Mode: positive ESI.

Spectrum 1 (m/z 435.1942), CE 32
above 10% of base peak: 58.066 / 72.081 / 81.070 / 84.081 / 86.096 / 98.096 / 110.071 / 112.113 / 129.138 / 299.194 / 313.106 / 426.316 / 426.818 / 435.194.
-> Fragments with one fitting formula: 112.113 C7H14N+, 98.096 C6H12N+, 86.096 C5H12N+, 84.081 C5H10N+, 81.070 C6H9+, 72.081 C4H10N+, 58.066 C3H8N+. Commonly read as 86.096 (leucine or isoleucine immonium), 84.081 (lysine or pipecolate immonium), though other structures fit. Candidate ion formulas, none certain: C22H31N2O5S+ (score 0.12, explains 56%). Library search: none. The spectrum may be mixed. Observed at 8.3 min.

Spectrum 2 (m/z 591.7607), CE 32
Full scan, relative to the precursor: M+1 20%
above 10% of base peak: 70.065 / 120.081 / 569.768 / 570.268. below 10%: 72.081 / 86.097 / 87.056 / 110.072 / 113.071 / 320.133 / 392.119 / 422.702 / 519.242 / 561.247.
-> Fragments with one fitting formula: 120.081 C8H10N+, 86.097 C5H12N+, 70.065 C4H8N+. Commonly read as 120.081 (phenylalanine immonium), 70.065 (proline immonium), though other structures fit. Formula: undetermined. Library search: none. Observed at 8.2 min.

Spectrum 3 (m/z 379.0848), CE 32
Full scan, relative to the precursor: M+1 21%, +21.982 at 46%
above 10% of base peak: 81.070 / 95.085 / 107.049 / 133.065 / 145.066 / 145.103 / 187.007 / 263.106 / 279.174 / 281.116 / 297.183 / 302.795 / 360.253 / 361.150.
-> Tentative composition C18H19O7S+. Observed at 8.8 min.

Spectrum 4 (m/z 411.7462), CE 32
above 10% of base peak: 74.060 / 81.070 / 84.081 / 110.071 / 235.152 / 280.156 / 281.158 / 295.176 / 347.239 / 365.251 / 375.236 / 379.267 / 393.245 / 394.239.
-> Fragments with one fitting formula: 110.071 C5H8N3+, 84.081 C5H10N+, 81.070 C6H9+, 74.060 C3H8NO+. Commonly read as 110.071 (histidine immonium), though other structures fit. Formula: undetermined. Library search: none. The spectrum may be mixed. Observed at 8.2 min.

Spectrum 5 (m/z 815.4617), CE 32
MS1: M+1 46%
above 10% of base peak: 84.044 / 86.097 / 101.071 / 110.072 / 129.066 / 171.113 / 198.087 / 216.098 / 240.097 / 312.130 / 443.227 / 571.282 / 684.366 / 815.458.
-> Fragments with one fitting formula: 171.113 C8H15N2O2+, 129.066 C5H9N2O2+, 110.072 C5H8N3+, 101.071 C4H9N2O+, 86.097 C5H12N+, 84.044 C4H6NO+. Commonly read as 110.072 (histidine immonium), 84.044 (glutamate or glutamine fragment), though other structures fit. Formula: undetermined. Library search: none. Observed at 8.2 min.

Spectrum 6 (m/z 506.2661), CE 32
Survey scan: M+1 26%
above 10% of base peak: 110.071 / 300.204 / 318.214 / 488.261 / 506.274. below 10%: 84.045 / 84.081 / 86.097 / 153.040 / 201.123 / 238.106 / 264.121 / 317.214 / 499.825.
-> Fragments with one fitting formula: 110.071 C5H8N3+, 86.097 C5H12N+, 84.081 C5H10N+, 84.045 C4H6NO+. Commonly read as 110.071 (histidine immonium), 86.097 (leucine or isoleucine immonium), 84.081 (lysine or pipecolate immonium), though other structures fit. Formula: undetermined. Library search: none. Observed at 8.6 min.

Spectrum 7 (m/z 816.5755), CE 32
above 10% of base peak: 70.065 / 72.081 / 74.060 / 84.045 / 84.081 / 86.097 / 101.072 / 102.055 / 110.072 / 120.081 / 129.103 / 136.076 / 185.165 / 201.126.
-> Fragments with one fitting formula: 136.076 C8H10NO+, 120.081 C8H10N+, 110.072 C5H8N3+, 102.055 C4H8NO2+, 86.097 C5H12N+, 84.081 C5H10N+, 84.045 C4H6NO+, 74.060 C3H8NO+, 72.081 C4H10N+, 70.065 C4H8N+. Commonly read as 136.076 (tyrosine immonium), 120.081 (phenylalanine immonium), 110.072 (histidine immonium), though other structures fit. Formula: undetermined. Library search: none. Observed at 8.6 min.

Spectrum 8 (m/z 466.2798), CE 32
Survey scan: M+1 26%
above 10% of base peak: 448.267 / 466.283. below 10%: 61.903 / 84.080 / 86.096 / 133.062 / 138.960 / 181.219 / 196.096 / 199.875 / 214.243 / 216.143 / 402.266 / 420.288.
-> Tentative composition C25H40NO7+. This scan alone may not settle the call. Observed at 8.6 min.

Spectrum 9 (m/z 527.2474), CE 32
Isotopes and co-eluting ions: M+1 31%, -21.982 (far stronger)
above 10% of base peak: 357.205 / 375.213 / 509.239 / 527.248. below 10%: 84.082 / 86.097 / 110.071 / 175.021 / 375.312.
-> Ion C25H36N4NaO7+, likely [M+Na]+ of C25H36N4O7; structure open. This ion alone may not settle the call. Observed at 8.9 min.
Annotated peaks: 84.082 = C5H10N+; 86.097 = C5H12N+; 110.071 = C5H8N3+; 175.021 = C4H8NaO6+; 375.213 = C17H31N2O7+ loss of C8H5N2Na; 509.239 = C25H34N4NaO6+ loss of H2O; 527.248 = C25H36N4NaO7+ precursor

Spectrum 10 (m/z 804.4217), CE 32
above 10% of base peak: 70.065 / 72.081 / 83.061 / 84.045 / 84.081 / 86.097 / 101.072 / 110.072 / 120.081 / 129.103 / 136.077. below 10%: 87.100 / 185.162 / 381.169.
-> Fragments with one fitting formula: 120.081 C8H10N+, 110.072 C5H8N3+, 86.097 C5H12N+, 84.081 C5H10N+, 84.045 C4H6NO+, 83.061 C4H7N2+, 72.081 C4H10N+, 70.065 C4H8N+. Commonly read as 120.081 (phenylalanine immonium), 110.072 (histidine immonium), 86.097 (leucine or isoleucine immonium), though other structures fit. Formula: undetermined. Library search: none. The spectrum may be mixed. Observed at 8.6 min.

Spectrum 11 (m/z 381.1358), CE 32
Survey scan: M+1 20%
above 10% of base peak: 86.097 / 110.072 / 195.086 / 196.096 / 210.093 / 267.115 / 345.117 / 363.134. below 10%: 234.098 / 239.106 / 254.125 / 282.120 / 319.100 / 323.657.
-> Fragments with one fitting formula: 110.072 C5H8N3+, 86.097 C5H12N+. Commonly read as 110.072 (histidine immonium), 86.097 (leucine or isoleucine immonium), though other structures fit. Formula: undetermined. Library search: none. Observed at 8.5 min.

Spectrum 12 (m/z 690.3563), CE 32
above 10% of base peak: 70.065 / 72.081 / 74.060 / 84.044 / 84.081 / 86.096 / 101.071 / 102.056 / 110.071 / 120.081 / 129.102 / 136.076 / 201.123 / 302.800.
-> Fragments with one fitting formula: 136.076 C8H10NO+, 120.081 C8H10N+, 110.071 C5H8N3+, 101.071 C4H9N2O+, 86.096 C5H12N+, 84.081 C5H10N+, 84.044 C4H6NO+, 74.060 C3H8NO+, 72.081 C4H10N+, 70.065 C4H8N+. Commonly read as 136.076 (tyrosine immonium), 120.081 (phenylalanine immonium), 110.071 (histidine immonium), though other structures fit. Formula: undetermined. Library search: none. The spectrum may be mixed. Observed at 8.6 min.

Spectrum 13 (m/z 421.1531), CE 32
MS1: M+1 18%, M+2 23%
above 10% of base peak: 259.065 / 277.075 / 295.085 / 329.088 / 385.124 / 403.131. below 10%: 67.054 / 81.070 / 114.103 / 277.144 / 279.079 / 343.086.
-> Fragments with one fitting formula: 114.103 C5H12N3+, 81.070 C6H9+. Formula: undetermined. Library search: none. Observed at 8.9 min.

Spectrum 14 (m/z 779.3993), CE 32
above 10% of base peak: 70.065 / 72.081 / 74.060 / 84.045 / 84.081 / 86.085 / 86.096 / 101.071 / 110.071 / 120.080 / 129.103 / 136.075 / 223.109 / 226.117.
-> Fragments with one fitting formula: 129.103 C6H13N2O+, 110.071 C5H8N3+, 101.071 C4H9N2O+, 86.096 C5H12N+, 84.081 C5H10N+, 84.045 C4H6NO+, 74.060 C3H8NO+, 72.081 C4H10N+, 70.065 C4H8N+. Commonly read as 110.071 (histidine immonium), 86.096 (leucine or isoleucine immonium), 84.081 (lysine or pipecolate immonium), though other structures fit. Formula: undetermined. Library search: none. The spectrum may be mixed. Observed at 8.1 min.

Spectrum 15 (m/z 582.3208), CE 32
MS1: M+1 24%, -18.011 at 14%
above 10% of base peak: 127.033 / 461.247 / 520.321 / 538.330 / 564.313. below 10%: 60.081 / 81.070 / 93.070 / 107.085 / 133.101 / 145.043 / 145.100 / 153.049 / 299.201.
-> Mass differences fit CO2 to 538.330. Candidate ion formulas, none certain: C29H48N3O7S+ (score 0.53, explains 88%). If right, neutral C29H47N3O7S, [M+H]+. Under C29H48N3O7S+: fragment formulas: 538.330 C28H48N3O5S+, 520.321 C28H46N3O4S+, 461.247 C25H37N2O4S+, 299.201 C20H27O2+, 153.049 C7H9N2S+, 145.043 C5H9N2OS+, 127.033 C5H7N2S+, 60.081 C3H10N+. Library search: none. Observed at 9.6 min.

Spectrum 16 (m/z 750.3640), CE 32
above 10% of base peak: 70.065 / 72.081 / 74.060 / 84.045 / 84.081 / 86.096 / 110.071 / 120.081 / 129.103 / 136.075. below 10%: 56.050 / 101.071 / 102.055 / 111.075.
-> Fragments with one fitting formula: 129.103 C6H13N2O+, 120.081 C8H10N+, 110.071 C5H8N3+, 102.055 C4H8NO2+, 101.071 C4H9N2O+, 86.096 C5H12N+, 84.081 C5H10N+, 84.045 C4H6NO+, 74.060 C3H8NO+, 72.081 C4H10N+, 70.065 C4H8N+, 56.050 C3H6N+. Commonly read as 120.081 (phenylalanine immonium), 110.071 (histidine immonium), 86.096 (leucine or isoleucine immonium), though other structures fit. Formula: undetermined. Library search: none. The spectrum may be mixed. Observed at 8.1 min.

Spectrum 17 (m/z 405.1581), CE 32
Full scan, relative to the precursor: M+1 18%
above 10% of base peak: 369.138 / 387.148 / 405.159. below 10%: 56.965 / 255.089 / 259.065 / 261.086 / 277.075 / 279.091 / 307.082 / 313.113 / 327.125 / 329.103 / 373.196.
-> Mass differences fit H2O to 387.148, 2 H2O to 369.138. Formula: undetermined. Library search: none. Observed at 9.0 min.

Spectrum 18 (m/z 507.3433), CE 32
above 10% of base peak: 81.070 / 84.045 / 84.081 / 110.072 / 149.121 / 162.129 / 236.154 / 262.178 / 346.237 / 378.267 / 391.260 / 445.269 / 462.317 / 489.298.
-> Fragments with one fitting formula: 110.072 C5H8N3+, 84.081 C5H10N+, 84.045 C4H6NO+, 81.070 C6H9+. Commonly read as 110.072 (histidine immonium), 84.081 (lysine or pipecolate immonium), 84.045 (glutamate or glutamine fragment), though other structures fit. Formula: undetermined. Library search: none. The spectrum may be mixed. Observed at 8.6 min.

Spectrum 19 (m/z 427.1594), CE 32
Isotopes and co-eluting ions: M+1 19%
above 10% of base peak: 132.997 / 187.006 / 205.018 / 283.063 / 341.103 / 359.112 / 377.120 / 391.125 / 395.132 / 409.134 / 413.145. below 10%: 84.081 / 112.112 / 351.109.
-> Fragments with one fitting formula: 112.112 C7H14N+, 84.081 C5H10N+. Formula: undetermined. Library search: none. Observed at 9.4 min.

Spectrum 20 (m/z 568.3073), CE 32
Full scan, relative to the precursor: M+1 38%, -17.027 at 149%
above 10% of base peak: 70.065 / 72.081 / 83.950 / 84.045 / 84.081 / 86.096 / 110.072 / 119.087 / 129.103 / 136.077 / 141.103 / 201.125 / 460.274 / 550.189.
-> Fragments with one fitting formula: 129.103 C6H13N2O+, 110.072 C5H8N3+, 86.096 C5H12N+, 84.081 C5H10N+, 84.045 C4H6NO+, 72.081 C4H10N+, 70.065 C4H8N+. Commonly read as 110.072 (histidine immonium), 86.096 (leucine or isoleucine immonium), 84.081 (lysine or pipecolate immonium), though other structures fit. Formula: undetermined. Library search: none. Observed at 8.2 min.

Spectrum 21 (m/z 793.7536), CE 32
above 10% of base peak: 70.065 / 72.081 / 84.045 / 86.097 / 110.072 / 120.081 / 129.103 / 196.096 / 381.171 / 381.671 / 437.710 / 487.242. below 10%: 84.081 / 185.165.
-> Fragments with one fitting formula: 129.103 C6H13N2O+, 120.081 C8H10N+, 110.072 C5H8N3+, 86.097 C5H12N+, 84.081 C5H10N+, 84.045 C4H6NO+, 72.081 C4H10N+, 70.065 C4H8N+. Commonly read as 120.081 (phenylalanine immonium), 110.072 (histidine immonium), 86.097 (leucine or isoleucine immonium), though other structures fit. Formula: undetermined. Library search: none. The spectrum may be mixed. Observed at 8.9 min.

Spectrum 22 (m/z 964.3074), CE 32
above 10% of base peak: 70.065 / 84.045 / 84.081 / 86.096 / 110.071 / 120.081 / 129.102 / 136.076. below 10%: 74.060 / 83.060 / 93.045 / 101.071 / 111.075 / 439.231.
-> Fragments with one fitting formula: 136.076 C8H10NO+, 129.102 C6H13N2O+, 120.081 C8H10N+, 110.071 C5H8N3+, 101.071 C4H9N2O+, 93.045 C5H5N2+, 86.096 C5H12N+, 84.081 C5H10N+, 84.045 C4H6NO+, 83.060 C4H7N2+, 74.060 C3H8NO+, 70.065 C4H8N+. Commonly read as 120.081 (phenylalanine immonium), 110.071 (histidine immonium), 86.096 (leucine or isoleucine immonium), though other structures fit. Formula: undetermined. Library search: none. The spectrum may be mixed. Observed at 8.2 min.

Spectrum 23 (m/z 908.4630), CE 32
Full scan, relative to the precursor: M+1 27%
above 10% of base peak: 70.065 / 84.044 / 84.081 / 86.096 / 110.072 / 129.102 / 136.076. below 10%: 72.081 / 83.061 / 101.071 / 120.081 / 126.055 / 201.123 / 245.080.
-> Fragments with one fitting formula: 136.076 C8H10NO+, 129.102 C6H13N2O+, 126.055 C6H8NO2+, 120.081 C8H10N+, 110.072 C5H8N3+, 101.071 C4H9N2O+, 86.096 C5H12N+, 84.081 C5H10N+, 84.044 C4H6NO+, 83.061 C4H7N2+, 72.081 C4H10N+, 70.065 C4H8N+. Commonly read as 110.072 (histidine immonium), 86.096 (leucine or isoleucine immonium), 84.081 (lysine or pipecolate immonium), though other structures fit. Formula: undetermined. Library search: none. Observed at 8.2 min.

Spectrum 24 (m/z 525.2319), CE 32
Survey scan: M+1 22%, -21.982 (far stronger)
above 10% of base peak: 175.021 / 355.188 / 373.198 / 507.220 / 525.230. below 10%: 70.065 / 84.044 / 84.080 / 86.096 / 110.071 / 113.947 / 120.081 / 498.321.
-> Fragments with one fitting formula: 110.071 C5H8N3+, 84.080 C5H10N+. Formula: undetermined. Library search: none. Observed at 8.5 min.

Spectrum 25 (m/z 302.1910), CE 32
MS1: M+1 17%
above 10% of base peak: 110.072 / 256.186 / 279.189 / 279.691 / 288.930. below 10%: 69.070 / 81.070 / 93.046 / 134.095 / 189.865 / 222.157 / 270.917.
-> Mass differences fit CH2O2 to 256.186. Fragments with one fitting formula: 110.072 C5H8N3+, 81.070 C6H9+, 69.070 C5H9+. Commonly read as 110.072 (histidine immonium), though other structures fit. Formula: undetermined. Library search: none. Observed at 8.5 min.

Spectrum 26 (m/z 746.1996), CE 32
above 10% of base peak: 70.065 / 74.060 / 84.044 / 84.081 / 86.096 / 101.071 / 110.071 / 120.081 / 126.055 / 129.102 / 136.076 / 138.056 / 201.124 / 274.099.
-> Fragments with one fitting formula: 136.076 C8H10NO+, 129.102 C6H13N2O+, 126.055 C6H8NO2+, 120.081 C8H10N+, 110.071 C5H8N3+, 101.071 C4H9N2O+, 86.096 C5H12N+, 84.081 C5H10N+, 84.044 C4H6NO+, 74.060 C3H8NO+, 70.065 C4H8N+. Commonly read as 136.076 (tyrosine immonium), 120.081 (phenylalanine immonium), 110.071 (histidine immonium), though other structures fit. Formula: undetermined. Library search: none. Observed at 8.1 min.

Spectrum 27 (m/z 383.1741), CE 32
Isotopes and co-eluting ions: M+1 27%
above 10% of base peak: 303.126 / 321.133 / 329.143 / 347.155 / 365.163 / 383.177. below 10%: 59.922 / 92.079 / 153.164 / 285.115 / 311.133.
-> Mass differences fit H2O to 365.163, 3 H2O to 329.143. Formula: undetermined. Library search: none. Observed at 8.4 min.

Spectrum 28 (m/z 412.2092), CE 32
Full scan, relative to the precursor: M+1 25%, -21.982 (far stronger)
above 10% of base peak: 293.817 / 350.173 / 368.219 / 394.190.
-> Ion C22H31NNaO5+, likely [M+Na]+ of C22H31NO5; structure open. This ion alone may not settle the call. Observed at 9.1 min.
Annotated peaks: 350.173 = C20H25NNaO3+ loss of C2H6O2; 368.219 = C21H31NNaO3+ loss of CO2

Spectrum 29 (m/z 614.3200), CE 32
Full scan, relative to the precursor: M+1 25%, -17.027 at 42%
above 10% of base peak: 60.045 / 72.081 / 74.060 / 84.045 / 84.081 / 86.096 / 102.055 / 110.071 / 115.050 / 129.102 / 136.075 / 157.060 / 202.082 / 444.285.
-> Fragments with one fitting formula: 129.102 C6H13N2O+, 110.071 C5H8N3+, 102.055 C4H8NO2+, 86.096 C5H12N+, 84.081 C5H10N+, 84.045 C4H6NO+, 74.060 C3H8NO+, 72.081 C4H10N+, 60.045 C2H6NO+. Commonly read as 110.071 (histidine immonium), 86.096 (leucine or isoleucine immonium), 84.081 (lysine or pipecolate immonium), though other structures fit. Candidate ion formulas, none certain: C34H45N3NaO6+ (score 0.10, explains 83%). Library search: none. Observed at 8.6 min.

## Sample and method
Sample origin: Homo sapiens
Mass spectrometer: Thermo Q Exactive HF-X Orbitrap
Study design: Pilot study testing the feasibility of untargeted metabolomics on human seminal plasma from a cohort on environmental effects on sperm and development. Samples are grouped by semen quality and live birth outcome, alongside NIST plasma reference material and pooled QC samples.
This injection: material: seminal plasma; clinical group: normal semen quality; birth outcome: Not-live birth; seminal quality: NSQ; chromatography: Reversed phase; Acquity UPLC HSS T3 C18 (100 x 2.1mm, 1.8um)
Dataset: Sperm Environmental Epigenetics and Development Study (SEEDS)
